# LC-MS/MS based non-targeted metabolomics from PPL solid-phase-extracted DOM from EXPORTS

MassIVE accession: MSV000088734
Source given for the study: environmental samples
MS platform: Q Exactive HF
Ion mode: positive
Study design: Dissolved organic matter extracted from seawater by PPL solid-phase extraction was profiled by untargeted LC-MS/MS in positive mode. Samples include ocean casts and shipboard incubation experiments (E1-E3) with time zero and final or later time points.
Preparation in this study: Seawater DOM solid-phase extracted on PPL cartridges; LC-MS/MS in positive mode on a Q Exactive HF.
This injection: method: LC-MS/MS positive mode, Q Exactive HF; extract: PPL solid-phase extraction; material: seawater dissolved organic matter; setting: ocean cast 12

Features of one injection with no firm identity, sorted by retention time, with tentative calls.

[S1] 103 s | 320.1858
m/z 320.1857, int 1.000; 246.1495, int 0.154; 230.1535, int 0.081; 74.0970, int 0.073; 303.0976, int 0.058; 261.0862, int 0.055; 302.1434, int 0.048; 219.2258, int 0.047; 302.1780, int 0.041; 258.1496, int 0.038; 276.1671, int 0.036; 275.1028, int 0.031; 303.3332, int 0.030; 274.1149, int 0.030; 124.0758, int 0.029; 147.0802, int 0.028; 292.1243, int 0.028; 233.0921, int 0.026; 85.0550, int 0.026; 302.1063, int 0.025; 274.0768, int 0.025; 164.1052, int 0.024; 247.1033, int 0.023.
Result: Composition C18H26NO4+; not identified further. A better scan would help confirm this.

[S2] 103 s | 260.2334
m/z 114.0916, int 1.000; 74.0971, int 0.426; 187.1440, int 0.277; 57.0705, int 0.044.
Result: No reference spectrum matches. Tentative formulas, best first: C13H30N3O2+ (67% of fragment height). Fragments with one fitting formula: 114.0916 C6H12NO+, 74.0971 C4H12N+.

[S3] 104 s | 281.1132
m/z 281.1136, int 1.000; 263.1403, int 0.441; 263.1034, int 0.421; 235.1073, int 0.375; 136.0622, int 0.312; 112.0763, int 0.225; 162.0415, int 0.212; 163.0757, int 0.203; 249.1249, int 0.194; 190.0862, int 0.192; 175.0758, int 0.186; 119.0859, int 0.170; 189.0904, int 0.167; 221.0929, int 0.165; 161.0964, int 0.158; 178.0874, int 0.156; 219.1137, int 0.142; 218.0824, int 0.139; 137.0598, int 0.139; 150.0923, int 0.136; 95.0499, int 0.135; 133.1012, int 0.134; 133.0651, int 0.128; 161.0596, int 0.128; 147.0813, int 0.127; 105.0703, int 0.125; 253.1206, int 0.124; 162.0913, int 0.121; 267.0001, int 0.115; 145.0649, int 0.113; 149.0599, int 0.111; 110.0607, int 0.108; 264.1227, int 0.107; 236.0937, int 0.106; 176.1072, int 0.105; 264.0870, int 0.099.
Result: Tentative composition C13H17N2O5+. Confidence 0.59.
Annotated peaks: m/z 95.0499 C6H7O+ (C7H10N2O4 lost) | m/z 105.0703 C8H9+ (C5H8N2O5 lost) | m/z 110.0607 C6H8NO+ (C7H9NO4 lost) | m/z 112.0763 C6H10NO+ (C7H7NO4 lost) | m/z 119.0859 C9H11+ (C4H6N2O5 lost) | m/z 133.0651 C9H9O+ (C4H8N2O4 lost) | m/z 133.1012 C10H13+ (C3H4N2O5 lost) | m/z 137.0598 C8H9O2+ (C5H8N2O3 lost) | m/z 145.0649 C10H9O+ (C3H8N2O4 lost) | m/z 147.0813 C10H11O+ (C3H6N2O4 lost) | m/z 149.0599 C9H9O2+ (C4H8N2O3 lost) | m/z 150.0923 C9H12NO+ (C4H5NO4 lost) | m/z 161.0596 C10H9O2+ (C3H8N2O3 lost) | m/z 161.0964 C11H13O+ (C2H4N2O4 lost) | m/z 162.0913 C10H12NO+ (C3H5NO4 lost) | m/z 163.0757 C10H11O2+ (C3H6N2O3 lost) | m/z 175.0758 C11H11O2+ (C2H6N2O3 lost) | m/z 176.1072 C11H14NO+ (C2H3NO4 lost) | m/z 178.0874 C10H12NO2+ (C3H5NO3 lost) | m/z 190.0862 C11H12NO2+ (C2H5NO3 lost) | m/z 218.0824 C12H12NO3+ (CH5NO2 lost) | m/z 219.1137 C12H15N2O2+ (CH2O3 lost) | m/z 221.0929 C11H13N2O3+ (C2H4O2 lost) | m/z 263.1034 C13H15N2O4+ (H2O lost) | m/z 264.0870 C13H14NO5+ (NH3 lost) | m/z 281.1136 precursor

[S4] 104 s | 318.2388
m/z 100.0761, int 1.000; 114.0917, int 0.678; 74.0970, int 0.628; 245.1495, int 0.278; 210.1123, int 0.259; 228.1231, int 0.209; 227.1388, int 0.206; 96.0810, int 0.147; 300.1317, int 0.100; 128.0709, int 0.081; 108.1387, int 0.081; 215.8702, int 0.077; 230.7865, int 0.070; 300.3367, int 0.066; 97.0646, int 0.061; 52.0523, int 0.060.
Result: C15H32N3O4+; most likely C15H28N2O4 as [M+NH4]+. No structure assigned. A better scan would help confirm this. Confidence 0.81.
Annotated peaks: m/z 74.0970 C4H12N+ | m/z 96.0810 C6H10N+ | m/z 97.0646 C6H9O+ | m/z 100.0761 C5H10NO+ | m/z 114.0917 C6H12NO+ | m/z 128.0709 C6H10NO2+ (C9H22N2O2 lost)

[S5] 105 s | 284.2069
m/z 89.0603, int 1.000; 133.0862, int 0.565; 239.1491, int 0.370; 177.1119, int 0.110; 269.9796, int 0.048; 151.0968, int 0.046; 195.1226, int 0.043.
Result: [M+NH4]+ of C12H26O6; best candidate, uncertain: 3,6,9,12,15-Pentaoxaheptadecan-1-ol, CCOCCOCCOCCOCCOCCO. Likely class: Organooxygen compounds. Confidence 0.53.
Annotated peaks: m/z 89.0603 C4H9O2+ (C8H21NO4 lost) | m/z 133.0862 C6H13O3+ (C6H17NO3 lost) | m/z 151.0968 C6H15O4+ (C6H15NO2 lost) | m/z 195.1226 C8H19O5+ (C4H11NO lost) | m/z 239.1491 C10H23O6+ (C2H7N lost)
Structure candidates for C12H26O6 [M+NH4]+, most likely first: 3,6,9,12,15-Pentaoxaheptadecan-1-ol, CCOCCOCCOCCOCCOCCO 0.53 | something else 0.47

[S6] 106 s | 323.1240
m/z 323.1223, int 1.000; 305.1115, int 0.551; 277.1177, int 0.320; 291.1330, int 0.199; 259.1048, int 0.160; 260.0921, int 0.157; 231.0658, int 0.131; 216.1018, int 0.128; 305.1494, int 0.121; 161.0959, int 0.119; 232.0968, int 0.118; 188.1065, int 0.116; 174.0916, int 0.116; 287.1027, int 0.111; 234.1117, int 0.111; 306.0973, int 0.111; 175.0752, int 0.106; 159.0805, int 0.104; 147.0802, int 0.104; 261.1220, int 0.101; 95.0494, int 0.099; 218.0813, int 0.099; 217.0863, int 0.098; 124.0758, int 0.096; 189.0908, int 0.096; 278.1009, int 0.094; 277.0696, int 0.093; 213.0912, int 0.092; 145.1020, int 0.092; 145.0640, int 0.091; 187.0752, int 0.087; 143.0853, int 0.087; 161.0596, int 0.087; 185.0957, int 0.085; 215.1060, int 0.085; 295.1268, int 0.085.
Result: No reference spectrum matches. No confident formula. Losses from the precursor: NH3 to 306.0973, 2 H2O to 287.1027. Fragments with one fitting formula: 174.0916 C11H12NO+, 145.1020 C11H13+, 124.0758 C7H10NO+, 95.0494 C6H7O+.

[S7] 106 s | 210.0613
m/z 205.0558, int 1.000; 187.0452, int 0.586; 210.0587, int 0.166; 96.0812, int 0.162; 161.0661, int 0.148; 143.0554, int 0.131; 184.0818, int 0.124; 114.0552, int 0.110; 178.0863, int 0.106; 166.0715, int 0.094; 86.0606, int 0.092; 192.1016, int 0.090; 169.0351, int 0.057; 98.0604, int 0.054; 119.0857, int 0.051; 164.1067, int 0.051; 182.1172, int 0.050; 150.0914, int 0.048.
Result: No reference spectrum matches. No confident formula.

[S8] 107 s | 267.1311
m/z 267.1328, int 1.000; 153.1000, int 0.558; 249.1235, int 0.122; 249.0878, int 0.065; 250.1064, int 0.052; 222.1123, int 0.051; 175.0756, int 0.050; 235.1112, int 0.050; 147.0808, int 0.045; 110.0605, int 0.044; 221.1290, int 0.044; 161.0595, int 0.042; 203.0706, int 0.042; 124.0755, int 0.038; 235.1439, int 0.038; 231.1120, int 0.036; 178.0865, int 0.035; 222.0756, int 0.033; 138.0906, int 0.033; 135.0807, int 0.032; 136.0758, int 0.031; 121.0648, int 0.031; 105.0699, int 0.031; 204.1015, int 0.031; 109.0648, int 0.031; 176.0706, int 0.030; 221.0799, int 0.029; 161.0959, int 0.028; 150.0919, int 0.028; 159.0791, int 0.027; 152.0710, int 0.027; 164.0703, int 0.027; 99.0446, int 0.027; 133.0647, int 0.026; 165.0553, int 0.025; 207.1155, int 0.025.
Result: Tentative composition C11H20N2NaO4+. Confidence 0.70.
Annotated peaks: m/z 99.0446 C5H7O2+ (C6H13N2NaO2 lost) | m/z 105.0699 C8H9+ (C3H11N2NaO4 lost) | m/z 109.0648 C7H9O+ (C4H11N2NaO3 lost) | m/z 110.0605 C6H8NO+ (C5H12NNaO3 lost) | m/z 121.0648 C8H9O+ (C3H11N2NaO3 lost) | m/z 124.0755 C7H10NO+ (C4H10NNaO3 lost) | m/z 133.0647 C9H9O+ (C2H11N2NaO3 lost) | m/z 135.0807 C9H11O+ (C2H9N2NaO3 lost) | m/z 136.0758 C8H10NO+ (C3H10NNaO3 lost) | m/z 147.0808 C10H11O+ (CH9N2NaO3 lost) | m/z 150.0919 C9H12NO+ (C2H8NNaO3 lost) | m/z 152.0710 C8H10NO2+ (C3H10NNaO2 lost) | m/z 153.1000 C6H14N2NaO+ (C5H6O3 lost) | m/z 159.0791 C9H12NaO+ (C2H8N2O3 lost) | m/z 161.0595 C10H9O2+ (CH11N2NaO2 lost) | m/z 164.0703 C9H10NO2+ (C2H10NNaO2 lost) | m/z 165.0553 C9H9O3+ (C2H11N2NaO lost) | m/z 175.0756 C11H11O2+ (H9N2NaO2 lost) | m/z 176.0706 C10H10NO2+ (CH10NNaO2 lost) | m/z 178.0865 C10H12NO2+ (CH8NNaO2 lost) | m/z 221.0799 C10H14NaO4+ (CH6N2 lost) | m/z 250.1064 C11H17NNaO4+ (NH3 lost) | m/z 267.1328 precursor

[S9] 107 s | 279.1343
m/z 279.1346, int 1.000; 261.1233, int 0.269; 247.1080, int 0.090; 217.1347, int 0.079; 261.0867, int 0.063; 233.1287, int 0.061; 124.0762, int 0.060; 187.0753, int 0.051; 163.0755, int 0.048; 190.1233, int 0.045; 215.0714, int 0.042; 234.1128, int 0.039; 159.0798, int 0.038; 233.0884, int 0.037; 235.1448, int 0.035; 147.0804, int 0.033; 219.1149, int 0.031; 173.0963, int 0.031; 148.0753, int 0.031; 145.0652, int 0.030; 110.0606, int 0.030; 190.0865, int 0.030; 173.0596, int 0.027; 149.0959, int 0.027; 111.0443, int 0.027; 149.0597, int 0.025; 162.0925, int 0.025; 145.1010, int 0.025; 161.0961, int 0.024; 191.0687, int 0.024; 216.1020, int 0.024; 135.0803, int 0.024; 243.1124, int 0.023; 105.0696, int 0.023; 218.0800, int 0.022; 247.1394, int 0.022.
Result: Tentative composition C14H19N2O4+. Confidence 0.76.
Annotated peaks: m/z 105.0696 C8H9+ (C6H10N2O4 lost) | m/z 110.0606 C6H8NO+ (C8H11NO3 lost) | m/z 111.0443 C6H7O2+ (C8H12N2O2 lost) | m/z 124.0762 C7H10NO+ (C7H9NO3 lost) | m/z 135.0803 C9H11O+ (C5H8N2O3 lost) | m/z 145.0652 C10H9O+ (C4H10N2O3 lost) | m/z 145.1010 C11H13+ (C3H6N2O4 lost) | m/z 147.0804 C10H11O+ (C4H8N2O3 lost) | m/z 148.0753 C9H10NO+ (C5H9NO3 lost) | m/z 149.0597 C9H9O2+ (C5H10N2O2 lost) | m/z 149.0959 C10H13O+ (C4H6N2O3 lost) | m/z 161.0961 C11H13O+ (C3H6N2O3 lost) | m/z 162.0925 C10H12NO+ (C4H7NO3 lost) | m/z 163.0755 C10H11O2+ (C4H8N2O2 lost) | m/z 173.0596 C11H9O2+ (C3H10N2O2 lost) | m/z 173.0963 C12H13O+ (C2H6N2O3 lost) | m/z 187.0753 C12H11O2+ (C2H8N2O2 lost) | m/z 190.0865 C11H12NO2+ (C3H7NO2 lost) | m/z 190.1233 C12H16NO+ (C2H3NO3 lost) | m/z 215.0714 C13H11O3+ (CH8N2O lost) | m/z 216.1020 C13H14NO2+ (CH5NO2 lost) | m/z 217.1347 C13H17N2O+ (CH2O3 lost) | m/z 233.1287 C13H17N2O2+ (CH2O2 lost) | m/z 234.1128 C13H16NO3+ (CH3NO lost) | m/z 235.1448 C13H19N2O2+ (CO2 lost) | m/z 247.1080 C13H15N2O3+ (CH4O lost) | m/z 279.1346 precursor

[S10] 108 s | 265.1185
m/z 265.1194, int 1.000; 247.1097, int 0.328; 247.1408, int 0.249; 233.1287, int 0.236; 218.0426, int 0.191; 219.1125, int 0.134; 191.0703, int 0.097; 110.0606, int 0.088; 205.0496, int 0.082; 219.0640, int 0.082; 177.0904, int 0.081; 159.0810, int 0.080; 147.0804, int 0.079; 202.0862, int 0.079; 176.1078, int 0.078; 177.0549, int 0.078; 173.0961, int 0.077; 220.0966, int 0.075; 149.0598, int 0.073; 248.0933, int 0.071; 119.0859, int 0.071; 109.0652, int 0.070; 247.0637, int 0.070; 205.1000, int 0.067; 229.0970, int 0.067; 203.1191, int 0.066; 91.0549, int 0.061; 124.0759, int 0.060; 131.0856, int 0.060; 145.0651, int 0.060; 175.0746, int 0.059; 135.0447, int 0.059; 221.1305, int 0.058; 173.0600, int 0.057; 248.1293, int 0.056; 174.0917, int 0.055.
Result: Tentative composition C13H17N2O4+. Confidence 0.82.
Annotated peaks: m/z 91.0549 C7H7+ (C6H10N2O4 lost) | m/z 109.0652 C7H9O+ (C6H8N2O3 lost) | m/z 110.0606 C6H8NO+ (C7H9NO3 lost) | m/z 119.0859 C9H11+ (C4H6N2O4 lost) | m/z 124.0759 C7H10NO+ (C6H7NO3 lost) | m/z 131.0856 C10H11+ (C3H6N2O4 lost) | m/z 135.0447 C8H7O2+ (C5H10N2O2 lost) | m/z 145.0651 C10H9O+ (C3H8N2O3 lost) | m/z 147.0804 C10H11O+ (C3H6N2O3 lost) | m/z 149.0598 C9H9O2+ (C4H8N2O2 lost) | m/z 159.0810 C11H11O+ (C2H6N2O3 lost) | m/z 173.0600 C11H9O2+ (C2H8N2O2 lost) | m/z 173.0961 C12H13O+ (CH4N2O3 lost) | m/z 174.0917 C11H12NO+ (C2H5NO3 lost) | m/z 176.1078 C11H14NO+ (C2H3NO3 lost) | m/z 177.0549 C10H9O3+ (C3H8N2O lost) | m/z 191.0703 C11H11O3+ (C2H6N2O lost) | m/z 202.0862 C12H12NO2+ (CH5NO2 lost) | m/z 203.1191 C12H15N2O+ (CH2O3 lost) | m/z 205.0496 C11H9O4+ (C2H8N2 lost) | m/z 247.1097 C13H15N2O3+ (H2O lost) | m/z 248.0933 C13H14NO4+ (NH3 lost) | m/z 265.1194 precursor

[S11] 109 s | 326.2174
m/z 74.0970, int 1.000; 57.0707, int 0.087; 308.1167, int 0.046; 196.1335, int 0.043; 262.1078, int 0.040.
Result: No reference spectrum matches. Tentative formulas, best first: C14H32NO7+ (43% of fragment height). Fragments with one fitting formula: 74.0970 C4H12N+.

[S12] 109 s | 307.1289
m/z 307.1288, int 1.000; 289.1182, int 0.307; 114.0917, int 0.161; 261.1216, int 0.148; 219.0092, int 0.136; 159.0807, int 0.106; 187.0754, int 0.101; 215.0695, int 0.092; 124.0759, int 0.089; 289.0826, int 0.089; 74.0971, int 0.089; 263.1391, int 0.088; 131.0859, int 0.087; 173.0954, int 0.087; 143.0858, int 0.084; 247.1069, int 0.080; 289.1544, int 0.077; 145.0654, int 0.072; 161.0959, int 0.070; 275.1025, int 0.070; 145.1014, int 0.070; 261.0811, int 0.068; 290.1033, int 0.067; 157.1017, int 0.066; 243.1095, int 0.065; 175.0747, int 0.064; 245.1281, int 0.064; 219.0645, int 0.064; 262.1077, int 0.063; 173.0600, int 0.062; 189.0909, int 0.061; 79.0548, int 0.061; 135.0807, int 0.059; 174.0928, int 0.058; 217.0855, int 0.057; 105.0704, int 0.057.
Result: Tentative composition C15H19N2O5+. Confidence 0.70.
Annotated peaks: m/z 74.0971 C4H12N+ | m/z 79.0548 C6H7+ | m/z 105.0704 C8H9+ | m/z 114.0917 C6H12NO+ (C9H7NO4 lost) | m/z 124.0759 C7H10NO+ (C8H9NO4 lost) | m/z 131.0859 C10H11+ (C5H8N2O5 lost) | m/z 135.0807 C9H11O+ (C6H8N2O4 lost) | m/z 143.0858 C11H11+ (C4H8N2O5 lost) | m/z 145.0654 C10H9O+ (C5H10N2O4 lost) | m/z 145.1014 C11H13+ (C4H6N2O5 lost) | m/z 157.1017 C12H13+ (C3H6N2O5 lost) | m/z 159.0807 C11H11O+ (C4H8N2O4 lost) | m/z 161.0959 C11H13O+ (C4H6N2O4 lost) | m/z 173.0600 C11H9O2+ (C4H10N2O3 lost) | m/z 174.0928 C11H12NO+ (C4H7NO4 lost) | m/z 187.0754 C12H11O2+ (C3H8N2O3 lost) | m/z 189.0909 C12H13O2+ (C3H6N2O3 lost) | m/z 262.1077 C14H16NO4+ (CH3NO lost) | m/z 263.1391 C14H19N2O3+ (CO2 lost) | m/z 290.1033 C15H16NO5+ (NH3 lost) | m/z 307.1288 precursor
Structure candidates for C15H18N2O5 [M+H]+, most likely first: COc1ccc(CCN2C(=O)NC(CCC(=O)O)C2=O)cc1 0.29 | something else 0.71

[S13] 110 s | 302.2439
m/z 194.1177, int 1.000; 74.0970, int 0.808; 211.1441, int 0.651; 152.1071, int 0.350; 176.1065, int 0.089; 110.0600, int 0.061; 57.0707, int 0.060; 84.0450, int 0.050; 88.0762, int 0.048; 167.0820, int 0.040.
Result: Tentative composition C15H32N3O3+. Another ion of the same compound would help confirm this.

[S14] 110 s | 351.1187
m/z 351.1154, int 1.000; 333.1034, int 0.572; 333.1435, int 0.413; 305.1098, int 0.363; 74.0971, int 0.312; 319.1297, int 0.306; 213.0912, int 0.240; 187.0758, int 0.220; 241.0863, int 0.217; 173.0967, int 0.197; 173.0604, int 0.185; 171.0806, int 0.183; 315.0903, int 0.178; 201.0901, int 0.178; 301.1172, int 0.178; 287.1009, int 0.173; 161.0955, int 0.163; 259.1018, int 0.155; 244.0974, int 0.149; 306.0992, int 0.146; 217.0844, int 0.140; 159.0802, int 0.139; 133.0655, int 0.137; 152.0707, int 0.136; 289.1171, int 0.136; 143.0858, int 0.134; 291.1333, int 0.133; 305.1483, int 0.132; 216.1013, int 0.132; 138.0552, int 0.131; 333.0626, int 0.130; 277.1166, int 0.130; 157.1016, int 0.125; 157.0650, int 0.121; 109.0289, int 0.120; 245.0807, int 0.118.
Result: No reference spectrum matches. No confident formula. Losses from the precursor: CH3NO to 306.0992. Fragments with one fitting formula: 157.1016 C12H13+, 157.0650 C11H9O+, 152.0707 C8H10NO2+, 143.0858 C11H11+, 138.0552 C7H8NO2+, 109.0289 C6H5O2+, 74.0971 C4H12N+.

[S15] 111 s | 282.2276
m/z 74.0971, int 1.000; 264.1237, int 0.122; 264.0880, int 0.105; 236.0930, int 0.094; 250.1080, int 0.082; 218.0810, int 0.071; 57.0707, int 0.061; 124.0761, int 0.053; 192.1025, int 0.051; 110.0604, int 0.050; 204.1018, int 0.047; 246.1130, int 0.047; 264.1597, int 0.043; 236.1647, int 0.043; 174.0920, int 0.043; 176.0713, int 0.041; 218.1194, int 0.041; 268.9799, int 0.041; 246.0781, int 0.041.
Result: Tentative composition C13H32NO5+. This spectrum alone may not be enough to confirm it. Confidence 0.54.
Annotated peaks: m/z 57.0707 C4H9+

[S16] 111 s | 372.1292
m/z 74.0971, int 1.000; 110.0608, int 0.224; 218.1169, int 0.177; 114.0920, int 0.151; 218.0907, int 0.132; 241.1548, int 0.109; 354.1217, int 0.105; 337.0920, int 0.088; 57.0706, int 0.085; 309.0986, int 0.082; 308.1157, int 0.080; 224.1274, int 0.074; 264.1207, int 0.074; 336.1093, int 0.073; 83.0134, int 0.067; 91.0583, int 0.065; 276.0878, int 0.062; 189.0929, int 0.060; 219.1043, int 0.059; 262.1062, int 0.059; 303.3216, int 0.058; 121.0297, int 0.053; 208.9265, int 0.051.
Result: Tentative composition C16H22NO9+. A better scan would help confirm this. Confidence 0.87.
Annotated peaks: m/z 57.0706 C4H9+ | m/z 74.0971 C4H12N+ | m/z 83.0134 C4H3O2+ | m/z 110.0608 C6H8NO+ | m/z 114.0920 C6H12NO+ | m/z 121.0297 C7H5O2+ | m/z 276.0878 C14H14NO5+ (C2H8O4 lost) | m/z 309.0986 C15H17O7+ (CH5NO2 lost) | m/z 336.1093 C16H18NO7+ (2 H2O lost)
